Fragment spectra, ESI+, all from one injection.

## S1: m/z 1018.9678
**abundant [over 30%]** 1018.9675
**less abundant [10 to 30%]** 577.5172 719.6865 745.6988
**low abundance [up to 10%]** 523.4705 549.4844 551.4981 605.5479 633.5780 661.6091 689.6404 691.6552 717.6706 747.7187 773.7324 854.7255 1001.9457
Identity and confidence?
The ion is C65H128NO6+. Class: Glycerolipids. Retention 741 s.
Peak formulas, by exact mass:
1018.9675 = C65H128NO6+ (precursor)
747.7187 = C49H95O4+
745.6988 = C48H91NO4+•
689.6404 = C45H85O4+
605.5479 = C39H73O4+
577.5172 = C37H69O4+

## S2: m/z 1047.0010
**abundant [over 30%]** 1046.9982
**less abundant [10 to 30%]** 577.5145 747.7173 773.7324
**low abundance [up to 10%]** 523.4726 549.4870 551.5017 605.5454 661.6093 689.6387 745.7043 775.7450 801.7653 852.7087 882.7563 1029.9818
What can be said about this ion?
Best ion formula, uncertain: C67H132NO6+. Retention 769 s.
Peak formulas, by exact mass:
1046.9982 = C67H132NO6+ (precursor)
801.7653 = C53H101O4+
773.7324 = C50H95NO4+•
745.7043 = C49H93O4+
661.6093 = C43H81O4+

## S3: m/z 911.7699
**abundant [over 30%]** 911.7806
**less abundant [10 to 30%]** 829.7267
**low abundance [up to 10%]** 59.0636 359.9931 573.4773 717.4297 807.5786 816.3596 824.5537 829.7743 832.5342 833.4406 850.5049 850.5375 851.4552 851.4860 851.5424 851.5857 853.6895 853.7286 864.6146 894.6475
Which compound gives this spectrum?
Best ion formula, uncertain: C57H103N2O6+. Another ion of the same compound would help confirm this. Retention 824 s.

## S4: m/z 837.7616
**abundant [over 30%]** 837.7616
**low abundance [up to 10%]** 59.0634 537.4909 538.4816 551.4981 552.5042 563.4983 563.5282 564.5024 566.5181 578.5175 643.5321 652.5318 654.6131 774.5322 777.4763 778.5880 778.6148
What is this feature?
The ion is C51H101N2O6+. Another ion of the same compound would help confirm this. Retention 857 s.

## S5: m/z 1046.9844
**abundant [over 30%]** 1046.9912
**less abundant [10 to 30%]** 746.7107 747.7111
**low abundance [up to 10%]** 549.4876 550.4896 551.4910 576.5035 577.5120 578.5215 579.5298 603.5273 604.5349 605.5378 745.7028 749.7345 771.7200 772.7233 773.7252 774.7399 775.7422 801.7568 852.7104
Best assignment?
Best ion formula, uncertain: C67H130NO6+. What was isolated is the M+2 isotope of that ion. Retention 743 s.

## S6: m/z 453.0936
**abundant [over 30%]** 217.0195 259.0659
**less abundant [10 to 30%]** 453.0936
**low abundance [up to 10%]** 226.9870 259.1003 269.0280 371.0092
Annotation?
Formula candidates: C19H21N2O9S+ 0.20. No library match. Retention 722 s.

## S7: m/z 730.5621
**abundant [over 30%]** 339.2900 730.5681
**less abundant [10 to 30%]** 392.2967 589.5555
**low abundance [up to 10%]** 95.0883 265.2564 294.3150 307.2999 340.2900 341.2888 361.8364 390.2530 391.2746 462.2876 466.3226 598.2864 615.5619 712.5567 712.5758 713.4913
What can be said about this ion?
Likely the lipid PE O-36:3 (C41H78NO7P, [M+H]+). What was isolated is the M+2 isotope of that ion. Retention 1077 s.

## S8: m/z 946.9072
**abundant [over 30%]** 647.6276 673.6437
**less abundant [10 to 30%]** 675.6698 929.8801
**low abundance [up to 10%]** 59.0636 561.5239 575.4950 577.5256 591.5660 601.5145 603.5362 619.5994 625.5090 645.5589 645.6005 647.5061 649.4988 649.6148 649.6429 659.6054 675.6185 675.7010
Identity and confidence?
The ion is C61H120NO5+. Class: Glycerolipids. A better scan would help confirm this. Retention 713 s.
Peak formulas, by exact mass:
675.6698 = C45H87O3+
619.5994 = C41H79O3+

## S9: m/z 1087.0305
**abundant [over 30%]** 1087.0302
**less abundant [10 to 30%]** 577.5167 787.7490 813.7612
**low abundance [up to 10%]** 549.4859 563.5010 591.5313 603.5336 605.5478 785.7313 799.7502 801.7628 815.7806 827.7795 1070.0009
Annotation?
Best ion formula, uncertain: C70H136NO6+. Retention 781 s.
Peak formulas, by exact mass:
1087.0302 = C70H136NO6+ (precursor)
815.7806 = C54H103O4+
813.7612 = C53H99NO4+•
787.7490 = C51H97NO4+•

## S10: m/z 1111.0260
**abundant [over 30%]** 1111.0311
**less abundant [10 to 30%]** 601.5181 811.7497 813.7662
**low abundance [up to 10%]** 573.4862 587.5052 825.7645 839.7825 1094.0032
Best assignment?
Best ion formula, uncertain: C72H136NO6+. Retention 766 s.
Peak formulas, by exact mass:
1111.0311 = C72H136NO6+ (precursor)
839.7825 = C56H103O4+
813.7662 = C54H101O4+
811.7497 = C54H99O4+

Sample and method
Source: Mus musculus
Material: Sciatic Nerve
Health: control
Method: positive ion mode
Genotype: db/m control
Project: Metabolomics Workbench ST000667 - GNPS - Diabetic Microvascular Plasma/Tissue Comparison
